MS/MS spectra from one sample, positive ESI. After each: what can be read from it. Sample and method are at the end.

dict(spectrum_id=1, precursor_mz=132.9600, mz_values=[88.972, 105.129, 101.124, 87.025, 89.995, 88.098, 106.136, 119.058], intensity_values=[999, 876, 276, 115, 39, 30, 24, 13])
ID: Reads as inorganic or metal-containing ion. This scan alone may not settle the call. It comes off at 10.5 min.

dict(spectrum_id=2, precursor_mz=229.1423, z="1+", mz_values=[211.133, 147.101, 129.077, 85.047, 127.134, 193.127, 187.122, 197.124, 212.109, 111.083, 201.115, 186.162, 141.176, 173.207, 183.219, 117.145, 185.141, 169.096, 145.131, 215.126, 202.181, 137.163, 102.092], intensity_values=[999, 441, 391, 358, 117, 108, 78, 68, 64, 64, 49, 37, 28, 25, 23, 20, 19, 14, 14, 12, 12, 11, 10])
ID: Ion formula probably C12H21O4+. This scan alone may not settle the call. It comes off at 10.5 min.
Annotated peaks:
  211.133 = C12H19O3+ (loss of H2O)
  147.101 = C7H15O3+ (loss of C5H6O)

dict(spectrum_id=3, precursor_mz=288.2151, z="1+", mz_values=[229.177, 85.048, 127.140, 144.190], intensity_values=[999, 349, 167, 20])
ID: Ion formula probably C15H30NO4+. This scan alone may not settle the call. Some main peaks are unassigned, so the spectrum may be mixed. It comes off at 10.5 min.

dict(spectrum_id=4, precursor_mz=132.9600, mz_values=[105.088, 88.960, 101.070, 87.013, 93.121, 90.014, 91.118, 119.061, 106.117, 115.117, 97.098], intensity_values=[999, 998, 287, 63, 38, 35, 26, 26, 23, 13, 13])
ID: Reads as inorganic or metal-containing ion. This scan alone may not settle the call. It comes off at 10.5 min.

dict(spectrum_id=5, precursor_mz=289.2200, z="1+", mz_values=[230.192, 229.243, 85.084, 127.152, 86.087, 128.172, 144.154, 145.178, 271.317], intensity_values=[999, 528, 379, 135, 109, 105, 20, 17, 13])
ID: Ion formula probably C15H30NO4+. What was isolated is the M+1 isotope of that ion. It comes off at 10.5 min.

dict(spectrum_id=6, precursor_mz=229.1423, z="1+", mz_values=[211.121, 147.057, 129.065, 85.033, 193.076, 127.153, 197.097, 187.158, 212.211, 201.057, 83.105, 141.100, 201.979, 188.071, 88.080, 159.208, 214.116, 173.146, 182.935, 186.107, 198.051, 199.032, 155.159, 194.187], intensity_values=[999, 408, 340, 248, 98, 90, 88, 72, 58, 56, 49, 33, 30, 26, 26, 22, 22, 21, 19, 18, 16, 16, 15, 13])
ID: The ion is C12H21O4+. This scan alone may not settle the call. Some main peaks are unassigned, so the spectrum may be mixed. It comes off at 10.5 min.

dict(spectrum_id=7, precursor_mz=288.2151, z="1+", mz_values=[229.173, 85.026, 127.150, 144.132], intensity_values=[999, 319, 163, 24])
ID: Ion formula probably C15H30NO4+. This scan alone may not settle the call. Some main peaks are unassigned, so the spectrum may be mixed. It comes off at 10.5 min.

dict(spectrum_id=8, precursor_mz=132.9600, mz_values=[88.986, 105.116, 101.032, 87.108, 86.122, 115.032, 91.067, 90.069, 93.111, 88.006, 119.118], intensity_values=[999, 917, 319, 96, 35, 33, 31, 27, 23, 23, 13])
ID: Reads as inorganic or metal-containing ion. This scan alone may not settle the call. It comes off at 10.5 min.

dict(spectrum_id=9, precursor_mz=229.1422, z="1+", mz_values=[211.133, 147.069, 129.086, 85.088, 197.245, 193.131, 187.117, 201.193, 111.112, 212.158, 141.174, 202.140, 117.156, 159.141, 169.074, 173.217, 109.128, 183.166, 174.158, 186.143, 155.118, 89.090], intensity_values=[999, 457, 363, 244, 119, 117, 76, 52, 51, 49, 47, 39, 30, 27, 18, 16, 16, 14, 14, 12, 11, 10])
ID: Ion formula probably C12H21O4+. This scan alone may not settle the call. Some main peaks are unassigned, so the spectrum may be mixed. It comes off at 10.5 min.

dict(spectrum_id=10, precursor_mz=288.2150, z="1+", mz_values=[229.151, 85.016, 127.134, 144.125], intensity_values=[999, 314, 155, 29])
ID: Ion formula probably C15H30NO4+. This scan alone may not settle the call. Some main peaks are unassigned, so the spectrum may be mixed. It comes off at 10.5 min.

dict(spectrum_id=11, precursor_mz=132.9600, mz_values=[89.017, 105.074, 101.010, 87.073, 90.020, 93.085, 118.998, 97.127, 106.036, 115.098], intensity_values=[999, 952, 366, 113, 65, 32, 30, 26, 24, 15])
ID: Reads as inorganic or metal-containing ion. This scan alone may not settle the call. It comes off at 10.5 min.

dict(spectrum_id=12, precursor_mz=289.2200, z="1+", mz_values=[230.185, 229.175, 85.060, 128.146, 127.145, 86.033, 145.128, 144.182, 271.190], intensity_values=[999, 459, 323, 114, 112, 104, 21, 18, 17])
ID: Ion formula probably C15H30NO4+. What was isolated is the M+1 isotope of that ion. It comes off at 10.5 min.

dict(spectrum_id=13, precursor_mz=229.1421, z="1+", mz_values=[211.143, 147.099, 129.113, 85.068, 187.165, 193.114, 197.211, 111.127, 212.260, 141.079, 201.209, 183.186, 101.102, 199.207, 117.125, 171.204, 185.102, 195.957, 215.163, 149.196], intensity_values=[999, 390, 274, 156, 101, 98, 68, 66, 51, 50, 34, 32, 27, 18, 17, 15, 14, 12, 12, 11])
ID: Ion formula probably C12H21O4+. This scan alone may not settle the call. Some main peaks are unassigned, so the spectrum may be mixed. It comes off at 10.5 min.

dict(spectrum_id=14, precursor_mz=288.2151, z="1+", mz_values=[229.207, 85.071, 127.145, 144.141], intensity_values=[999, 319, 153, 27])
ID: The ion is C15H30NO4+. This scan alone may not settle the call. Some main peaks are unassigned, so the spectrum may be mixed. It comes off at 10.5 min.

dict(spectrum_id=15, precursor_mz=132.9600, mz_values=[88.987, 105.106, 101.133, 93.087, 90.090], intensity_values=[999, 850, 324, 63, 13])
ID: Reads as inorganic or metal-containing ion. This scan alone may not settle the call. It comes off at 10.5 min.

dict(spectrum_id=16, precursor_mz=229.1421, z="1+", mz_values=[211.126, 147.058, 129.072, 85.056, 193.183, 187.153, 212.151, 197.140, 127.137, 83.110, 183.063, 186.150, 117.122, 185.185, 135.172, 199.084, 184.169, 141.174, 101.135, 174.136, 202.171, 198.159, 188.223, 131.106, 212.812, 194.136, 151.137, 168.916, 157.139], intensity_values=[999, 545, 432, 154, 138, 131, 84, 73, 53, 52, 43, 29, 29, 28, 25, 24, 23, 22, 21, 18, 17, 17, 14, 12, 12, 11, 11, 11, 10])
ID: Ion formula probably C12H21O4+. This scan alone may not settle the call. Some main peaks are unassigned, so the spectrum may be mixed. It comes off at 10.5 min.

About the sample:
Species: Homo sapiens
Acquired on: LTQ Orbitrap Velos (Thermo Scientific)
Preparation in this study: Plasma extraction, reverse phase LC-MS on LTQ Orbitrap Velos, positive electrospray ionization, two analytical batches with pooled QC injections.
Material: maternal plasma
Project: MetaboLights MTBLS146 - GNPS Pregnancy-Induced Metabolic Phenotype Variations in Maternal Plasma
